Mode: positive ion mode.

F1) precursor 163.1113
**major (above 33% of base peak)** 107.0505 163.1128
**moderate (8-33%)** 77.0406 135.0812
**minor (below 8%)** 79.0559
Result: Ion formula C11H15O+; adduct and structure open. This scan alone may not settle the call. Retention time: 0.6 min.

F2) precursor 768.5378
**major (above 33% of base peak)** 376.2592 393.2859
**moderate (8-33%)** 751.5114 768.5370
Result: Tentative composition C42H70N7O6+. This ion alone may not settle the call. Retention time: 0.6 min.
Peaks:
  376.2592 C21H34N3O3+
  393.2859 C21H37N4O3+
  751.5114 C42H67N6O6+ loss of NH3
  768.5370 precursor

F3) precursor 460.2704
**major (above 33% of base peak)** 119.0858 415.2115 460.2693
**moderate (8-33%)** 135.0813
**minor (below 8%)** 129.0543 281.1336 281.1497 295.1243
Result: Tentative composition C26H38NO6+. Retention time: 0.6 min.
Peaks:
  119.0858 C9H11+
  129.0543 C6H9O3+
  135.0813 C9H11O+
  415.2115 C24H31O6+ loss of C2H7N
  460.2693 precursor

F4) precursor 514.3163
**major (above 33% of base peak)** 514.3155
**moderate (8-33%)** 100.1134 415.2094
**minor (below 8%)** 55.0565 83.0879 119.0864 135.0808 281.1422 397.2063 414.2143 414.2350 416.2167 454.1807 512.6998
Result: Low-mass fragments fit 135.0808 C9H11O+, 119.0864 C9H11+. Retention time: 0.6 min.

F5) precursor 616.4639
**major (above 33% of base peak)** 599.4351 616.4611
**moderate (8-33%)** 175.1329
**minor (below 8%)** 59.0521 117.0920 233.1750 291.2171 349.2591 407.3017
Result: Tentatively PPG (10), CC(O)COC(C)COC(C)COC(C)COC(C)COC(C)COC(C)COC(C)COC(C)COC(C)CO (C30H62O11, [M+NH4]+). Class: Organooxygen compounds. Retention time: 0.7 min.
Structure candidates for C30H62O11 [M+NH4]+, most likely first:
  67% PPG (10), CC(O)COC(C)COC(C)COC(C)COC(C)COC(C)COC(C)COC(C)COC(C)COC(C)CO
  11% CC(O)COC(C)COC(C)COC(C)COC(C)COCC(C)OCC(C)OCC(C)OCC(C)OCC(C)O
  22% not listed
Peaks:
  117.0920 C6H13O2+
  175.1329 C9H19O3+
  233.1750 C12H25O4+
  291.2171 C15H31O5+
  599.4351 C30H63O11+ loss of NH3
  616.4611 precursor

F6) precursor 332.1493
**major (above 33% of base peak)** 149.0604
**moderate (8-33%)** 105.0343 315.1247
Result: Likely Diethylene glycol dibenzoate, O=C(OCCOCCOC(=O)c1ccccc1)c1ccccc1 (C18H18O5, [M+NH4]+). Class: Benzene and substituted derivatives. Retention time: 0.7 min.
Structure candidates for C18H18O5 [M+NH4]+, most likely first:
  87% Diethylene glycol dibenzoate, O=C(OCCOCCOC(=O)c1ccccc1)c1ccccc1
  13% not listed
Peaks:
  105.0343 C7H5O+ benzoyl
  149.0604 C9H9O2+ (piece *CCOC(=O)c1ccccc1)
  315.1247 C18H19O5+ loss of NH3

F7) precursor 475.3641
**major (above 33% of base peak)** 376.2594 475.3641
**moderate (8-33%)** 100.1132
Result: Formula candidates: C27H47N4O3+ (score 0.44, explains 73%). Retention time: 0.7 min.

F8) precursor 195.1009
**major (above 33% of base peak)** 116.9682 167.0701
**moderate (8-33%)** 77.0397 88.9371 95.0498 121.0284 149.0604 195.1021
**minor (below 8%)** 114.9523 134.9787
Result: Ion formula C11H15O3+; adduct and structure open. Class: Benzene and substituted derivatives. Retention time: 0.8 min.
Peaks:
  77.0397 C6H5+
  95.0498 C6H7O+
  121.0284 C7H5O2+ loss of C4H10O
  149.0604 C9H9O2+ loss of C2H6O
  167.0701 C9H11O3+ loss of C2H4
  195.1021 precursor

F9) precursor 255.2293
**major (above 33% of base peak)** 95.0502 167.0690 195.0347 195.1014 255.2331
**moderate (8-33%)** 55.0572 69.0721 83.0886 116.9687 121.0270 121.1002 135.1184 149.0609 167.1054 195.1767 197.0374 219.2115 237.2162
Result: No annotation. Retention time: 0.8 min.

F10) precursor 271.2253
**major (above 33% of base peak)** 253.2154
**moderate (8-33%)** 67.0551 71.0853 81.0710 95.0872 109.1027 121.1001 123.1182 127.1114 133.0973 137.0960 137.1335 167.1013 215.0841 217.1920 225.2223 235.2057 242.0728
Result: C16H31O3+; most likely C16H30O3 as [M+H]+. No structure assigned. This scan alone may not settle the call. Retention time: 0.8 min.
Structure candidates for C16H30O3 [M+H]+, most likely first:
  8% 8-Oxohexadecanoic acid, CCCCCCCCC(=O)CCCCCCC(=O)O
  5% 4-keto palmitic acid, CCCCCCCCCCCCC(=O)CCC(=O)O
  3% 9-Oxohexadecanoic acid, CCCCCCCC(=O)CCCCCCCC(=O)O
  84% not listed
Peaks:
  67.0551 C5H7+
  71.0853 C5H11+
  81.0710 C6H9+
  127.1114 C8H15O+
  137.0960 C9H13O+
  137.1335 C10H17+
  225.2223 C15H29O+ loss of CH2O2
  235.2057 C16H27O+ loss of 2 H2O
  253.2154 C16H29O2+ loss of H2O

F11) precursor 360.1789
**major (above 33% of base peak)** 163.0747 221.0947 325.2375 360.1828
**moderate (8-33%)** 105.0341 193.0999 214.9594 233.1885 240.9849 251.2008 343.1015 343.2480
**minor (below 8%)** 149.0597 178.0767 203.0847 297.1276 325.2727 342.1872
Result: Tentative composition C20H26NO5+. This scan alone may not settle the call. Retention time: 0.8 min.

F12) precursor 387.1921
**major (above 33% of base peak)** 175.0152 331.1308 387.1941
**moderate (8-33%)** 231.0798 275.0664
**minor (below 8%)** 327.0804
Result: C21H27N2O5+; most likely C21H26N2O5 as [M+H]+. No structure assigned. This scan alone may not settle the call. Retention time: 0.8 min.
Peaks:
  275.0664 C13H11N2O5+
  331.1308 C17H19N2O5+ loss of C4H8
  387.1941 precursor

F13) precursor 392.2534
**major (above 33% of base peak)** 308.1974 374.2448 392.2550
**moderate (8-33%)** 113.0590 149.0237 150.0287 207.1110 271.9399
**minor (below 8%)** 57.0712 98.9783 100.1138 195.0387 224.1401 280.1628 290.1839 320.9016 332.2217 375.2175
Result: C21H34N3O4+; most likely C21H33N3O4 as [M+H]+. No structure assigned. This scan alone may not settle the call. Retention time: 0.8 min.
Peaks:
  149.0237 C8H5O3+
  224.1401 C11H18N3O2+
  308.1974 C16H26N3O3+ loss of C5H8O
  332.2217 C20H30NO3+ loss of CH4N2O
  374.2448 C21H32N3O3+ loss of H2O
  392.2550 precursor

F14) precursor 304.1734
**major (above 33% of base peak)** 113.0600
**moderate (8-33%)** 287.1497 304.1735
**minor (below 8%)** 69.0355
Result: [M+NH4]+ of C14H22O6; a weak lead is C=C(C)C(=O)OCCOCCOCCOC(=O)C(=C)C or something close to it. Retention time: 0.9 min.
Structure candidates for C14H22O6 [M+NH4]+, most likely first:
  47% C=C(C)C(=O)OCCOCCOCCOC(=O)C(=C)C
  53% not listed
Peaks:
  113.0600 C6H9O2+
  287.1497 C14H23O6+ loss of NH3
  304.1735 precursor

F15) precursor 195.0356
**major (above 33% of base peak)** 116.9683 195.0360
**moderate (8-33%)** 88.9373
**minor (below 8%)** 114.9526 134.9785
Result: Reads as inorganic or metal-containing ion. Retention time: 0.9 min.

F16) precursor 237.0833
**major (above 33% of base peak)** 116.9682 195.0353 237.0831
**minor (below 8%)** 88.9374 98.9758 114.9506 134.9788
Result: Probably not a sample metabolite as such: calcium adduct ion, CaC8H21O3S+. Retention time: 0.9 min.

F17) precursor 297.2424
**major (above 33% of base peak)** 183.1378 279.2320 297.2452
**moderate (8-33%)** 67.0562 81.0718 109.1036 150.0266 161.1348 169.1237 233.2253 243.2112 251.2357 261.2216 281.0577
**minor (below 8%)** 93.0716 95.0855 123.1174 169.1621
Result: Formula candidates: C18H33O3+ (score 0.91, explains 40%). Top candidate: [M+H]+ of C18H32O3. Under C18H33O3+: fragment formulas: 279.2320 C18H31O2+, 261.2216 C18H29O+, 243.2112 C18H27+, 183.1378 C11H19O2+, 123.1174 C9H15+, 95.0855 C7H11+. Mass differences fit H2O to 279.2320, 2 H2O to 261.2216. Retention time: 0.9 min.

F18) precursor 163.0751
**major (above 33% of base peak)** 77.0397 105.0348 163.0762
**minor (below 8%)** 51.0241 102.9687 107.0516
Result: Tentative composition C10H11O2+. May be an in-source fragment. Retention time: 1.0 min.

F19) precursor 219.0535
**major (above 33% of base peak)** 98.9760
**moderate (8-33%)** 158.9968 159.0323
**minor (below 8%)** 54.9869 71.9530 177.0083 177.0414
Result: Reads as metal adduct ion. Retention time: 1.0 min.

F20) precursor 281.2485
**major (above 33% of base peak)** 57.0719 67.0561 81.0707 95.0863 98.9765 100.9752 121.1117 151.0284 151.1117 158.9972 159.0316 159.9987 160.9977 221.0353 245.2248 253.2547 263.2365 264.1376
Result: Mass differences fit CO to 253.2547. Low-mass fragments fit 95.0863 C7H11+, 81.0707 C6H9+. Retention time: 1.0 min.

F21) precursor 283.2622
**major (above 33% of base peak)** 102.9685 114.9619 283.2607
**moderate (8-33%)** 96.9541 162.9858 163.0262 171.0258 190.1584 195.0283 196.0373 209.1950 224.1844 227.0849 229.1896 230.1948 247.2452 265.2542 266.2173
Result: Tentative composition C18H35O2+. This scan alone may not settle the call. Much of the strong signal is not assigned to this ion. Retention time: 1.0 min.

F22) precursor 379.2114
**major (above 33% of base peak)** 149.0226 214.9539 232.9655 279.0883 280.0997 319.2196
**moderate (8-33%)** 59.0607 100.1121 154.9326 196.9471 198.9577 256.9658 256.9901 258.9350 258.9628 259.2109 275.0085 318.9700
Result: Low-mass fragments fit 100.1121 C6H14N+, 59.0607 C2H7N2+. Retention time: 1.0 min.

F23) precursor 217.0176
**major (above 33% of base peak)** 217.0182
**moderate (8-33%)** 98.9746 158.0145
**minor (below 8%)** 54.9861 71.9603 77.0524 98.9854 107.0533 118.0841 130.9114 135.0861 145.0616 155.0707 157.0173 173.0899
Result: Probably not a sample metabolite as such: iron adduct ion, FeC10H11NO+. Retention time: 1.0 min.

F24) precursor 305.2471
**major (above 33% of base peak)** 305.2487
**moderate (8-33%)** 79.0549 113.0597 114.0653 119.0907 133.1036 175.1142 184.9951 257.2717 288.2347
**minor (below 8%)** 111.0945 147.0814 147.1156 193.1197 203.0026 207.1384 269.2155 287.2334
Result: Ion formula C20H33O2+; adduct and structure open. Retention time: 1.0 min.

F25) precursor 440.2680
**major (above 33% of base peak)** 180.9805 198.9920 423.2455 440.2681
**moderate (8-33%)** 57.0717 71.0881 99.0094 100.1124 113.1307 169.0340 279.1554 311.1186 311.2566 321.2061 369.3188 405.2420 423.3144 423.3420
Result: C20H42NO7S+; most likely C20H38O7S as [M+NH4]+. No structure assigned. Class: Fatty Acyls. This scan alone may not settle the call. Retention time: 1.0 min.
Structure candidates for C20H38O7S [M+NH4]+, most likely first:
  30% Docusate, CCCCC(CC)COC(=O)CC(C(=O)OCC(CC)CCCC)S(=O)(=O)O
  5% 1,4-dioctoxy-1,4-dioxobutane-2-sulfonic acid, CCCCCCCCOC(=O)CC(C(=O)OCCCCCCCC)S(=O)(=O)O
  5% 1,4-di(octan-3-yloxy)-1,4-dioxobutane-2-sulfonic acid, CCCCCC(CC)OC(=O)CC(C(=O)OC(CC)CCCCC)S(=O)(=O)O
  5% CC(COC(=O)CC(C(=O)OCC(C)CC(C)(C)C)S(=O)(=O)O)CC(C)(C)C
  4% 1,4-dioxo-1,4-bis(2-propylpentoxy)butane-2-sulfonic acid, CCCC(CCC)COC(=O)CC(C(=O)OCC(CCC)CCC)S(=O)(=O)O
  51% not listed
Peaks:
  169.0340 C4H9O7+
  180.9805 C4H5O6S+
  198.9920 C4H7O7S+
  321.2061 C19H29O4+
  440.2681 precursor

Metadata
Organism: Homo sapiens
Sample metadata: method: positive mode QTOF; material: cultured liver cells; strain: Huh-7
Data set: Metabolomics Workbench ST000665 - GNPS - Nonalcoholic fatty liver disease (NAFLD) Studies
Keywords: Metabolomics Workbench, ST000665, MS analysis
MassIVE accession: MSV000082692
